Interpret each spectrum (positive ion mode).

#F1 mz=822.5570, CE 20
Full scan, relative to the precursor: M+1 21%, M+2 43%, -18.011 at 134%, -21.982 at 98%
strong (>30%): 184.072 822.549 [C44H82NNaO9P+ (precursor)]
medium (5-30%): 146.982 [C2H5NaO4P+] 637.479 639.494 820.536 640.499 86.095 [C5H12N+] 781.549 639.585
What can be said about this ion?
Tentative composition C44H82NNaO9P+. This scan alone may not settle the call. It comes off at 961 s.

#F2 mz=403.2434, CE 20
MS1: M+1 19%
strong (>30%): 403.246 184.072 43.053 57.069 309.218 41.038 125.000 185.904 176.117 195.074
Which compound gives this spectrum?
Fragments with one fitting formula: 43.053 C3H7+, 41.038 C3H5+. No formula scored well. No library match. It comes off at 963 s.

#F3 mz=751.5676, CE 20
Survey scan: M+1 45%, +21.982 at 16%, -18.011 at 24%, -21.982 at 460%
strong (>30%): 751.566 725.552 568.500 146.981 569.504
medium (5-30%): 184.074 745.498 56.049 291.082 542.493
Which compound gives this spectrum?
Fragments with one fitting formula: 56.049 C3H6N+. No formula scored well. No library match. It comes off at 961 s.

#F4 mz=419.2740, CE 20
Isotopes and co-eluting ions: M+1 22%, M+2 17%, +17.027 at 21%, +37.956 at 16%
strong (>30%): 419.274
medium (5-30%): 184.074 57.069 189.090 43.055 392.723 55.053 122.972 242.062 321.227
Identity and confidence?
Fragments with one fitting formula: 57.069 C4H9+, 43.055 C3H7+. No formula scored well. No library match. It comes off at 964 s.

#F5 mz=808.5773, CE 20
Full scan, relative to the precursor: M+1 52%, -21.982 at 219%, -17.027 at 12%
strong (>30%): 184.072
medium (5-30%): 808.576 [C44H84NNaO8P+ (precursor)] 806.563 146.980 [C2H5NaO4P+] 185.075
weak (<5%): 125.000 626.574 780.560 86.096 784.569
What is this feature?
Tentative composition C44H84NNaO8P+. Class: Glycerophospholipids. Another ion of the same compound would help confirm this. It comes off at 961 s.

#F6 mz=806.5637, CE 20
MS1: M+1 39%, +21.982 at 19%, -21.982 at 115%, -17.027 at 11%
strong (>30%): 184.072 [C5H15NO4P+] 806.563 [C46H81NO8P+ (precursor)]
medium (5-30%): 146.981 804.547 185.078 625.511 603.527 622.551
weak (<5%): 124.998 626.580
What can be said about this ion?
Ion C46H81NO8P+, likely [M+H]+ of C46H80NO8P; structure open. This scan alone may not settle the call. It comes off at 960 s.

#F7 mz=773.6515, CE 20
strong (>30%): 184.072 [C5H15NO4P+]
medium (5-30%): 756.549 773.643 [C44H90N2O6P+ (precursor)] 185.073 771.483 124.999 [C2H6O4P+] 194.999 771.641 542.491 339.290
Best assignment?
Probably SM 39:1;O2, C44H89N2O6P, as [M+H]+. The spectrum may be mixed. It comes off at 962 s.

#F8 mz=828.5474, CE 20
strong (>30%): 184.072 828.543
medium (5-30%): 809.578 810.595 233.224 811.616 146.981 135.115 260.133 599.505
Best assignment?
Tentative composition C48H79NO8P+. This scan alone may not settle the call. The spectrum may be mixed. It comes off at 963 s.

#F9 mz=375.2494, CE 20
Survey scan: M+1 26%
strong (>30%): 375.249 [C21H36NaO4+ (precursor)]
medium (5-30%): 187.111 [C13H15O+] 249.109 [C12H18NaO4+]
weak (<5%): 284.271 180.840 134.934 248.100
Best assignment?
Tentative composition C21H36NaO4+. It comes off at 961 s.

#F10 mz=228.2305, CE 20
strong (>30%): 58.064 [C3H8N+] 44.049 [C2H6N+] 80.065 71.085 [C5H11+]
medium (5-30%): 101.057
What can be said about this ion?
Tentative composition C14H30NO+. This scan alone may not settle the call. It comes off at 963 s.
Candidates, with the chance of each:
CCCCCCCCCC(=O)C[N+](C)(C)C as [M]+ (in silico): 0.05
Tetradecanamide, CCCCCCCCCCCCCC(N)=O as [M+H]+: 0.04
N-dodecylacetamide, CCCCCCCCCCCCNC(C)=O as [M+H]+: 0.03
CC(=O)CCCCCCCCC[N+](C)(C)C as [M]+ (in silico): 0.03
not listed: 0.85

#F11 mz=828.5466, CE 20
strong (>30%): 184.072 [C5H15NO4P+] 828.548 [C48H79NO8P+ (precursor)]
medium (5-30%): 808.580 647.493 623.498 [C34H72O7P+] 146.980 727.567 163.955 826.674 575.501 [C37H67O4+]
Best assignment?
Tentatively the lipid PC 40:9 (C48H78NO8P, [M+H]+). This scan alone may not settle the call. The spectrum may be mixed. It comes off at 962 s.

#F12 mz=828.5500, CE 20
strong (>30%): 184.073
medium (5-30%): 828.543 [C46H80NNaO8P+ (precursor)] 689.637 646.484 146.978 286.076 86.097 [C5H12N+] 810.593 823.510 826.590
What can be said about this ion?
Tentative composition C46H80NNaO8P+. Another ion of the same compound would help confirm this. The spectrum may be mixed. It comes off at 959 s.

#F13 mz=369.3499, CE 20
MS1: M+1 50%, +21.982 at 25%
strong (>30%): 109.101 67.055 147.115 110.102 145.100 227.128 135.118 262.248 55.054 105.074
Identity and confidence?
Tentative composition C27H45+. This spectrum alone may not be enough to confirm it. It comes off at 964 s.

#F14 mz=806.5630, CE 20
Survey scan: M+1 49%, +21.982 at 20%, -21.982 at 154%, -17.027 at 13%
strong (>30%): 184.072 [C5H15NO4P+] 806.564 [C46H81NO8P+ (precursor)]
medium (5-30%): 146.981 804.544 624.562 185.076 623.500 780.547 626.581 86.095 [C5H12N+]
Identity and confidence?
Tentatively the lipid PC 38:6 (C46H80NO8P, [M+H]+). It comes off at 960 s.

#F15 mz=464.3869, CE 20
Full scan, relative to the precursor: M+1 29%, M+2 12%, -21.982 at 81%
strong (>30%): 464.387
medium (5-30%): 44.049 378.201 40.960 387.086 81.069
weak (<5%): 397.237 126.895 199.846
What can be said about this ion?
Fragments with one fitting formula: 81.069 C6H9+, 44.049 C2H6N+. No formula scored well. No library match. It comes off at 960 s.

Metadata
Species: Homo sapiens
Mass spectrometer: Bruker TIMS tof MS
Extract: FASP residue (concentrate)
Material: urine
This injection: chromatography: Reversed phase; Bruker Intensity Solo 1.8 C18-2 (2.1 × 100 mm 1.8 μm 90 Å)
Title: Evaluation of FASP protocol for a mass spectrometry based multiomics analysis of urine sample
